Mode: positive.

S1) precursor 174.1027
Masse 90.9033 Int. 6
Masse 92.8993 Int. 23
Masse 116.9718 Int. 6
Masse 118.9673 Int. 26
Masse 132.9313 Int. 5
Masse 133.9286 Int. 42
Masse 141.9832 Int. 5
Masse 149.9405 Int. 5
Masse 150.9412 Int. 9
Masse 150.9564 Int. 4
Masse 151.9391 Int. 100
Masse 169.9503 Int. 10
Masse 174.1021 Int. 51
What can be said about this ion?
Ion formula probably C10H12N3+. Another ion of the same compound would help confirm this. Much of the strong signal is not assigned to this ion. RT 11.8 min.

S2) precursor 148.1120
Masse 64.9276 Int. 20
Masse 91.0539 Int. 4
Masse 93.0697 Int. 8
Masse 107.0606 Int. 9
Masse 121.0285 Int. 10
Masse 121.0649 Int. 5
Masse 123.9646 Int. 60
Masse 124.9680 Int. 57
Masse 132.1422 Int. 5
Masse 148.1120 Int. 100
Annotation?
Composition C10H14N+; not identified further. This scan alone may not settle the call. RT 6.0 min.

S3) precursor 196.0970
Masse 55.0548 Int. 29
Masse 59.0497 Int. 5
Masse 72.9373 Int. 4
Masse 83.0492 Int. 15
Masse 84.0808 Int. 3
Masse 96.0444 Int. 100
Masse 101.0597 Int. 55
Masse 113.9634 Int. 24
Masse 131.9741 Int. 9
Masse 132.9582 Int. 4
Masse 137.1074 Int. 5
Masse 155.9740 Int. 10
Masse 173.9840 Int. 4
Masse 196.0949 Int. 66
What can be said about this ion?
Ranked ion formulas (unconfirmed): C10H14NO3+ 0.76. Top candidate: [M+H]+ of C10H13NO3. Assuming C10H14NO3+: fragment formulas: 101.0597 C5H9O2+, 96.0444 C5H6NO+, 83.0492 C5H7O+, 59.0497 C3H7O+, 55.0548 C4H7+. RT 0.4 min.

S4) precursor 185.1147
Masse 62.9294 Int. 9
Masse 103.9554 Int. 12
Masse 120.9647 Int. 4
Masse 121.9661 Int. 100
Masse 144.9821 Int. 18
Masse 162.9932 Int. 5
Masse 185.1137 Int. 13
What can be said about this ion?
Reads as inorganic or metal-containing ion. RT 11.8 min.

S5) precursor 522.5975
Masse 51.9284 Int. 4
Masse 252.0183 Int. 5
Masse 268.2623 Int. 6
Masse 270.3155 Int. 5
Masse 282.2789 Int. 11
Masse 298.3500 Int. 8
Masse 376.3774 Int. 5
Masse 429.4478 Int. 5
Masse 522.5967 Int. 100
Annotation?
Ion formula probably C36H76N+. RT 10.9 min.

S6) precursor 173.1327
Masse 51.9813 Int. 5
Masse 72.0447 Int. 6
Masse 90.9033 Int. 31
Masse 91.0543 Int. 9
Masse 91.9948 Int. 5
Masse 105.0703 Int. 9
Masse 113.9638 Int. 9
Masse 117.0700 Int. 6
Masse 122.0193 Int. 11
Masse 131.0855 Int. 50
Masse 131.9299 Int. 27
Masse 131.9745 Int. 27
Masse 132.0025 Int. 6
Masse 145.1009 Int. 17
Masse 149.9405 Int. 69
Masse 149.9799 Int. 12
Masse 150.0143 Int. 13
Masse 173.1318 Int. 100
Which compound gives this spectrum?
Ion formula probably C13H17+. This spectrum alone may not be enough to confirm it. RT 3.2 min.

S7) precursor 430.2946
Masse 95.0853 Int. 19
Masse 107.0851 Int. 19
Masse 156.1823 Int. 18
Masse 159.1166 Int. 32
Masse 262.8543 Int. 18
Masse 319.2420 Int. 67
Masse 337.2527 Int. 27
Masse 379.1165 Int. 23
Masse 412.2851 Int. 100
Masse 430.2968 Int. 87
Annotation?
Likely glycocholic acid, CC(CCC(=O)NCC(=O)O)C1CCC2C3C(O)CC4CC(O)CCC4(C)C3CC(O)C12C (C26H43NO6, [M+H-2H2O]+). Class: Steroids and steroid derivatives. RT 4.5 min.
Peak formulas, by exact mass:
430.2968 C26H40NO4+ precursor
412.2851 C26H38NO3+ loss of H2O
337.2527 C24H33O+ loss of C2H7NO3
319.2420 C24H31+ loss of C2H9NO4
159.1166 C12H15+
107.0851 C8H11+
95.0853 C7H11+
Structure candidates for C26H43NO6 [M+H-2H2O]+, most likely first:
glycocholic acid, CC(CCC(=O)NCC(=O)O)C1CCC2C3C(O)CC4CC(O)CCC4(C)C3CC(O)C12C: 80%
not listed: 20%

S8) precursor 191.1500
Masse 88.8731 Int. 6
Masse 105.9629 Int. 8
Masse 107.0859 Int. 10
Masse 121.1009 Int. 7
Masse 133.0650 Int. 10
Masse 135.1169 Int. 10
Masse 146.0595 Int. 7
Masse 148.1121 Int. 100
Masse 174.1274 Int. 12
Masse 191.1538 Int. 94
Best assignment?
Unassigned. RT 5.5 min.

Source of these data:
Sample origin: Rattus norvegicus
Acquired on: Q Exactive
Setting: site MI
Material: cecum
Method: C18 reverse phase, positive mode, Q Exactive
Extract: 50% MeOH
Project: CMI - SEED - Cecum Metabolomics
MassIVE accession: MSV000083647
